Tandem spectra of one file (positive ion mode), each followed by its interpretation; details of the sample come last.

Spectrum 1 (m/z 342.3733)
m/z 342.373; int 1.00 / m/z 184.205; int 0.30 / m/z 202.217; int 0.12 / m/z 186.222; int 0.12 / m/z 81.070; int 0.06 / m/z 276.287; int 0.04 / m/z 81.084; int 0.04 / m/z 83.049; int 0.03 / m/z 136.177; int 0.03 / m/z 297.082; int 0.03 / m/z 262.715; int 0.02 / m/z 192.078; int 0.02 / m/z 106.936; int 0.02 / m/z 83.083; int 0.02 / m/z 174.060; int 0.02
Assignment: Fragments with one fitting formula: 83.049 C5H7O+, 81.070 C6H9+. Elutes at 1.5 min.

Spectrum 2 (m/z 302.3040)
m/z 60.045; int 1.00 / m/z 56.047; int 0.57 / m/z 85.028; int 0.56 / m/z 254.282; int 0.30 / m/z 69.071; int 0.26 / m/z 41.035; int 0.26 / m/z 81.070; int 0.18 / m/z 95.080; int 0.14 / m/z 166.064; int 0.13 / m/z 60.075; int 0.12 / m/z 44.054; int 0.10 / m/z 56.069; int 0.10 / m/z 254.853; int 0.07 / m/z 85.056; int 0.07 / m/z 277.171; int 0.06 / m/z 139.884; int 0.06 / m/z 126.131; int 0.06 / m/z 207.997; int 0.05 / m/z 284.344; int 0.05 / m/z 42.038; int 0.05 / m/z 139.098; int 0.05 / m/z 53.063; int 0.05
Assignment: Fragments with one fitting formula: 85.028 C4H5O2+, 81.070 C6H9+, 60.045 C2H6NO+. Elutes at 1.5 min.

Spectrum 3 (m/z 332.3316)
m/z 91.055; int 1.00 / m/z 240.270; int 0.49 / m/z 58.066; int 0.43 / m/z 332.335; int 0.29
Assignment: Composition C23H42N+; not identified further. This scan alone may not settle the call. (p = 0.92). Elutes at 1.5 min.

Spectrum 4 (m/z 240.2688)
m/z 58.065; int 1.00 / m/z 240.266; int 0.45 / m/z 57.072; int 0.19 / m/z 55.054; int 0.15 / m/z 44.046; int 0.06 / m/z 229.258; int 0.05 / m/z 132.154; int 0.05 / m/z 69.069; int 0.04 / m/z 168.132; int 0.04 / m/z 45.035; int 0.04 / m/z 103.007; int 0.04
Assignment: Candidate ion formulas, none certain: C16H34N+ (48% of fragment height). If right, neutral C16H33N, [M+H]+. Under C16H34N+: peaks explained: 69.069 C5H9+, 58.065 C3H8N+, 55.054 C4H7+. Elutes at 1.6 min.

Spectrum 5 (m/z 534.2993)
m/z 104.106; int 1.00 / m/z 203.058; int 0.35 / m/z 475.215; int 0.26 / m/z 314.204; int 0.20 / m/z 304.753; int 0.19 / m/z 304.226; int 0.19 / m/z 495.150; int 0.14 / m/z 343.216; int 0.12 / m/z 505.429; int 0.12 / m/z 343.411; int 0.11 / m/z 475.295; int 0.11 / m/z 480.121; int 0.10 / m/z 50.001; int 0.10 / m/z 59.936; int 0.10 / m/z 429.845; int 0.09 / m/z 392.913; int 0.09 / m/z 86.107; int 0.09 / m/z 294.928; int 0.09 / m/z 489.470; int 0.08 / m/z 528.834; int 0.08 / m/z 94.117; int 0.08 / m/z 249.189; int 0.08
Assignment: A weak lead: LPC 16:0, C24H50NO7P, [M+K]+. This scan alone may not settle the call. (p = 0.59). Elutes at 1.6 min.

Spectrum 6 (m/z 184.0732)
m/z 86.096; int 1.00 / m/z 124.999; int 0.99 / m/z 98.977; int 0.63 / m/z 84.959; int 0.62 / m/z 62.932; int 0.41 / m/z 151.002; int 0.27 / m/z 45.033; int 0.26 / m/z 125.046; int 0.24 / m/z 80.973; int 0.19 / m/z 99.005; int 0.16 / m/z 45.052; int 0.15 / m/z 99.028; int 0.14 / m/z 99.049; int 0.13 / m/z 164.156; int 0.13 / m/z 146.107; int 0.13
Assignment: Fragments: 124.999 C2H6O4P+, 86.096 C5H12N+, 80.973 H2O3P+, 45.033 C2H5O+. Best ion formula, uncertain: C5H15NO4P+. Some main peaks are unassigned, so the spectrum may be mixed. Elutes at 1.6 min.

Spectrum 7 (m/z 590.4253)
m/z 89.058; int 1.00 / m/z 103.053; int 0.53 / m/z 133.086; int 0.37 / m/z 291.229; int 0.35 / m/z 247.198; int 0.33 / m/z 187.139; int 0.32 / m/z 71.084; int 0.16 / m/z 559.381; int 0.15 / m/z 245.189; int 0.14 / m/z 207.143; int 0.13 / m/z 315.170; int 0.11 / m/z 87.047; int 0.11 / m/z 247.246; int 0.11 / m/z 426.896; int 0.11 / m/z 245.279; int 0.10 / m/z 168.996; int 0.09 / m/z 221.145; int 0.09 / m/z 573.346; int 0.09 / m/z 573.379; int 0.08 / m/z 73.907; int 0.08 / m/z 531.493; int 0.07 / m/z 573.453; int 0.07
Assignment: Losses from the precursor: CH5N to 559.381. Fragments with one fitting formula: 133.086 C6H13O3+. Elutes at 1.7 min.

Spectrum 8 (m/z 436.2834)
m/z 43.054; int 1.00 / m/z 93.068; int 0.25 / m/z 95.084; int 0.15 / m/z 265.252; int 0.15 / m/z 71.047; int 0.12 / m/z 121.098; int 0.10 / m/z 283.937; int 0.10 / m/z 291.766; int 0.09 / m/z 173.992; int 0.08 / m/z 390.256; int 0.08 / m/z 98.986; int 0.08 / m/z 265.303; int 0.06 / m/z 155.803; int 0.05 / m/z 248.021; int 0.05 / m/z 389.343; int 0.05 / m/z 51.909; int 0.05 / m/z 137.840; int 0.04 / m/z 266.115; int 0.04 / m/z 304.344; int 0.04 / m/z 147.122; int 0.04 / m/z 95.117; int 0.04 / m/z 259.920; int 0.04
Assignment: Fragments: 266.115 C10H21NO5P+, 265.252 C18H33O+, 43.054 C3H7+. Ion C21H43NO6P+, likely [M+NH4]+ of C21H39O6P; structure open. (p = 0.74). Elutes at 1.8 min.
Structure candidates for C21H39O6P [M+NH4]+, most likely first: CPA(18:1(9Z)/0:0), CCCCCCCCC=CCCCCCCCC(=O)OCC1COP(=O)(O)O1 0.43; CCCCCCCCC=CCCCCCCCC(=O)OC1COP(=O)(O)OC1 0.03; not listed 0.54

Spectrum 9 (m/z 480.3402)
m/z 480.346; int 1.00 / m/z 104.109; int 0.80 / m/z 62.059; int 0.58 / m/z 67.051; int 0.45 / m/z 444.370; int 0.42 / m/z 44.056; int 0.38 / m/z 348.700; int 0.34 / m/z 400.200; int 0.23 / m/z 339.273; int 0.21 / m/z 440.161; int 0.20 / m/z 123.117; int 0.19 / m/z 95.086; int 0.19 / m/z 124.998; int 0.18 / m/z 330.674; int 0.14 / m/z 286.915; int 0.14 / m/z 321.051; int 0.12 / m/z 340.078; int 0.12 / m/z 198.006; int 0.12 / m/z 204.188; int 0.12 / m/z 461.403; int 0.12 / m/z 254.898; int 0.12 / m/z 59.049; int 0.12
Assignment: Fragments with one fitting formula: 123.117 C9H15+, 59.049 C3H7O+. Elutes at 1.8 min.

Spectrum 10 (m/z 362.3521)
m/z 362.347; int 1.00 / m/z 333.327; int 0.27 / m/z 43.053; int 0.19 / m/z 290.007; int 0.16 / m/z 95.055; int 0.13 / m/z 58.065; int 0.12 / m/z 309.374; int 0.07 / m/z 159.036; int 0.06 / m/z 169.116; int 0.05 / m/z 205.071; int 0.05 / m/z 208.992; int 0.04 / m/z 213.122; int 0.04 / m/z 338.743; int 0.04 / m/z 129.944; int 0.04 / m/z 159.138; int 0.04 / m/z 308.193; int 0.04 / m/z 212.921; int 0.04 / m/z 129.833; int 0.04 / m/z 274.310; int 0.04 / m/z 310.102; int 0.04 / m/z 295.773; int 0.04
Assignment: Fragments with one fitting formula: 159.138 C9H19O2+, 58.065 C3H8N+. Elutes at 2.0 min.

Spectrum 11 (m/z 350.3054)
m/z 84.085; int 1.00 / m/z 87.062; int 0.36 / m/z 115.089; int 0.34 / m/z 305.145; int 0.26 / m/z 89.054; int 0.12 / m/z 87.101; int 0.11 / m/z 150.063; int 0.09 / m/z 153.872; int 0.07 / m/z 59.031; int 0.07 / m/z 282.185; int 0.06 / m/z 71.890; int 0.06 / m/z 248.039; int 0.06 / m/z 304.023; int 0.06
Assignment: Best ion formula, uncertain: C22H40NO2+. Some main peaks are unassigned, so the spectrum may be mixed. Elutes at 2.1 min.

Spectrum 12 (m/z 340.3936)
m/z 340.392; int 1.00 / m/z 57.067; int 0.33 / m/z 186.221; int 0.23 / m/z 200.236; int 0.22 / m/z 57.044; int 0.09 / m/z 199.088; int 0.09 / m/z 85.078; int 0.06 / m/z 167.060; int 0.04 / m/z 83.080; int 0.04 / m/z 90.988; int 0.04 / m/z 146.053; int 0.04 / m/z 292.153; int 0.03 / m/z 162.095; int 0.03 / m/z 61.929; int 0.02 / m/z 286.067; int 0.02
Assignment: Main product ions: 200.236 C13H30N+, 186.221 C12H28N+. Best ion formula, uncertain: C23H50N+. Elutes at 2.2 min.

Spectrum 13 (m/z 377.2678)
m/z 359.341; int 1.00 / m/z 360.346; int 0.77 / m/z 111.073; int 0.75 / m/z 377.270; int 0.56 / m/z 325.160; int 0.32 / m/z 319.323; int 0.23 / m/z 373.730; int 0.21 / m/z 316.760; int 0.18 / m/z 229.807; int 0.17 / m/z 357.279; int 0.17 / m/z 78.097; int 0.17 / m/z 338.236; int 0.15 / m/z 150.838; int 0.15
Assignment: Best ion formula, uncertain: C21H38NaO4+. Another ion of the same compound would help confirm this. Elutes at 2.2 min.

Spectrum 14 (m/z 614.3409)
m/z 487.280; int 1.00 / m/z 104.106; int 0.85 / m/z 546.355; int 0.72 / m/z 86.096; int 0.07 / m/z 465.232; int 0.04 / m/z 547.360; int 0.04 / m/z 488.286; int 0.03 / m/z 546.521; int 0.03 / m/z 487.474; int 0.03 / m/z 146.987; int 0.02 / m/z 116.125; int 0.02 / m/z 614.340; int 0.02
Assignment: Fragments with one fitting formula: 104.106 C5H14NO+, 86.096 C5H12N+. Elutes at 2.3 min.

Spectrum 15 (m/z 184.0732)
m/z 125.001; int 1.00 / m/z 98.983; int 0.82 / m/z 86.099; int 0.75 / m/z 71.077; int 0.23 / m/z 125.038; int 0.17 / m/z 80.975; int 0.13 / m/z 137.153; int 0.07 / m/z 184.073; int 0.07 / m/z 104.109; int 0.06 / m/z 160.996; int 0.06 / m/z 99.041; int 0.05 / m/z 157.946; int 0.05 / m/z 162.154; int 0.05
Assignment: Composition C5H15NO4P+; not identified further. This scan alone may not settle the call. Elutes at 2.3 min.

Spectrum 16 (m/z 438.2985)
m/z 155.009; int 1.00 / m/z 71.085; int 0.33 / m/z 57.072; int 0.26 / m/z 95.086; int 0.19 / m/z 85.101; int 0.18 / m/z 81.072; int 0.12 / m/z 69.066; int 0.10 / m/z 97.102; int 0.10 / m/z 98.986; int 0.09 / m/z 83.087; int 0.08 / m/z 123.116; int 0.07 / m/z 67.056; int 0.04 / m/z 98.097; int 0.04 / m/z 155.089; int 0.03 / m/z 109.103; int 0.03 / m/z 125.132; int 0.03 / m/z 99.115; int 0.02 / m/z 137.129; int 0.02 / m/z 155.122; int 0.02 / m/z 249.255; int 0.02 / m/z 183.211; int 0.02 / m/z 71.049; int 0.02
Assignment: Fragments with one fitting formula: 95.086 C7H11+, 85.101 C6H13+, 71.085 C5H11+. Elutes at 2.3 min.

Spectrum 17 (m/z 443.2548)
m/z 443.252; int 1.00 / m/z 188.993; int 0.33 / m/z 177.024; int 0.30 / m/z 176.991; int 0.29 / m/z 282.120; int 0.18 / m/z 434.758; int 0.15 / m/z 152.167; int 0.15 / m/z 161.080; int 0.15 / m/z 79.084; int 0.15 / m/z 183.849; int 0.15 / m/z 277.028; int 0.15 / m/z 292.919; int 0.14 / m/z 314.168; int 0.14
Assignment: Composition C21H41NaO6P+; not identified further. Another ion of the same compound would help confirm this. Elutes at 2.4 min.

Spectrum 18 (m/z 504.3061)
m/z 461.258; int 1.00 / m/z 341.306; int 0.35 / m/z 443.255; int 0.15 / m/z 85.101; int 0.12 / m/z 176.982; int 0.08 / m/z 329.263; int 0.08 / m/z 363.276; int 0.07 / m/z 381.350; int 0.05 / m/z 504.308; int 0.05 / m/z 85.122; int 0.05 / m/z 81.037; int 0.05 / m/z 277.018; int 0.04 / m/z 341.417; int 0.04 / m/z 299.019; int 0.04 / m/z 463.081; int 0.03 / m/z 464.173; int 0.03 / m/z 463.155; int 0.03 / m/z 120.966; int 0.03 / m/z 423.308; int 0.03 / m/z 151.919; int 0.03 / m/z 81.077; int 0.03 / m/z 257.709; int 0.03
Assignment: Best ion formula, uncertain: C23H48NNaO7P+. This scan alone may not settle the call. Some main peaks are unassigned, so the spectrum may be mixed. Elutes at 2.4 min.

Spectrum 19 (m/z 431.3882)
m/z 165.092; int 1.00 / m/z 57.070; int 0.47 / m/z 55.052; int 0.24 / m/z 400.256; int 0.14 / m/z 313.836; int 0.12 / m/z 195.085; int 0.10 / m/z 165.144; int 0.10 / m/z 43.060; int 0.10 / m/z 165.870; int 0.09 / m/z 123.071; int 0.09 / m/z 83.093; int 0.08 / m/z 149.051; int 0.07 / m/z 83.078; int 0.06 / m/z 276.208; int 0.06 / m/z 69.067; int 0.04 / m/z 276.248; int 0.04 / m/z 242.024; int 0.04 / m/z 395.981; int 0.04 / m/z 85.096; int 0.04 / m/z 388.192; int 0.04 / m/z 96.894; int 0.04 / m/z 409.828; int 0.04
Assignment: Best ion formula, uncertain: C29H51O2+. This scan alone may not settle the call. Elutes at 2.5 min.

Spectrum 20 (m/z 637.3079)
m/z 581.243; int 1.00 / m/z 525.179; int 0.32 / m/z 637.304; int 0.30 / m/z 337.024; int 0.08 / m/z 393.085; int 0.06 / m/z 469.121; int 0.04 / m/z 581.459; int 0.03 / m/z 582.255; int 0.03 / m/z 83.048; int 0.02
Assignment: Candidate ion formulas, none certain: C29H49O15+ (63% of fragment height). If right, neutral C29H48O15, [M+H]+. Under C29H49O15+: assigned ions: 581.243 C25H41O15+, 525.179 C21H33O15+. Losses from the precursor: C4H8 to 581.243. Elutes at 2.6 min.

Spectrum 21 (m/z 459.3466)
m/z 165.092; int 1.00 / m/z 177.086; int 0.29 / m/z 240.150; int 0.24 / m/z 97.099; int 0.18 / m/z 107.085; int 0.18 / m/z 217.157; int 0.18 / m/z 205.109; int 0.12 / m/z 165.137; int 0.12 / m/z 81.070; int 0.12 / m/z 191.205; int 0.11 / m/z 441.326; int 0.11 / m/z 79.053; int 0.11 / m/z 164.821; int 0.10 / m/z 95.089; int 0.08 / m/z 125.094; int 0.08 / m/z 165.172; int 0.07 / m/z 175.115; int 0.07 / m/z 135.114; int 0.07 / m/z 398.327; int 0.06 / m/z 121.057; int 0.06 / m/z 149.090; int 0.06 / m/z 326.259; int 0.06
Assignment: Fragments with one fitting formula: 165.137 C10H17N2+, 107.085 C8H11+, 81.070 C6H9+. Elutes at 2.7 min.

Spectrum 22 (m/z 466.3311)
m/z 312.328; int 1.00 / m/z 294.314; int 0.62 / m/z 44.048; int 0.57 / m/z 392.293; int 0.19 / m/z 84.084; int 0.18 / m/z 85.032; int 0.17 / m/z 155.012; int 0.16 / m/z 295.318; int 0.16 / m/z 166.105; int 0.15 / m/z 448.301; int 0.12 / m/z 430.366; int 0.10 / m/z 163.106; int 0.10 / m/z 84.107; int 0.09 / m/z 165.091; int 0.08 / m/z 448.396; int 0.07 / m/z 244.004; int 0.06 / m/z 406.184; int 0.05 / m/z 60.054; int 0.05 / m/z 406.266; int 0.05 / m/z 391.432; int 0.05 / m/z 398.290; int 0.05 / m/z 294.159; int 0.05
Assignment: Peaks explained: 294.314 C20H40N+, 165.091 C10H13O2+. Composition C23H49NO6P+; not identified further. Elutes at 2.7 min.

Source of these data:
Species: Canis lupus familiaris
Method: LC-QTOF CSH column, positive mode, MS/MS
Material: ileum contents (pooled)
Dataset: Metabolomics Workbench ST000328 - GNPS - Primary metabolites at different points along dog gastrointestinal tract (CSH chromatography)
